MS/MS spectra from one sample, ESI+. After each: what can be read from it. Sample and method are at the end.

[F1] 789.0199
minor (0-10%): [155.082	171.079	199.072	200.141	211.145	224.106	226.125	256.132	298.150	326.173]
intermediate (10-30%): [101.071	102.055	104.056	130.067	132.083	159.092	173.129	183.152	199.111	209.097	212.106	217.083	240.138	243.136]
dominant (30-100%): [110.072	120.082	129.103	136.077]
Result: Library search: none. No confident formula. By mass alone: 102.055 C4H8NO2+, 101.071 C4H9N2O+. tR 6.5 min.

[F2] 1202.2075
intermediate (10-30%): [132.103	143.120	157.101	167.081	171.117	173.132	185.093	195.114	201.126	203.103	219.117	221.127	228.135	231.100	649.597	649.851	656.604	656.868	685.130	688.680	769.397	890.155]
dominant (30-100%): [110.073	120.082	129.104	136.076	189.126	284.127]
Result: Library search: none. No confident formula. By mass alone: 173.132 C13H17+, 171.117 C13H15+, 157.101 C12H13+. tR 6.5 min.

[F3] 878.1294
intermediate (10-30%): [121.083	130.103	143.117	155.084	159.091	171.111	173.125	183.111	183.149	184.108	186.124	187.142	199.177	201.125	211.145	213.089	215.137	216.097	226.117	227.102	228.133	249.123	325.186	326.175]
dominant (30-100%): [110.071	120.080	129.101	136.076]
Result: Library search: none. No confident formula. By mass alone: 155.084 C12H11+, 136.076 C8H10NO+. Often a marker: 136.076 (tyrosine immonium); isomers are possible. tR 6.4 min.

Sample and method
Species: Homo sapiens
Acquired on: maXis
Material: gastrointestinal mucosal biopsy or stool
Method: aqueous extract, maXis
Study: Human dataset
MassIVE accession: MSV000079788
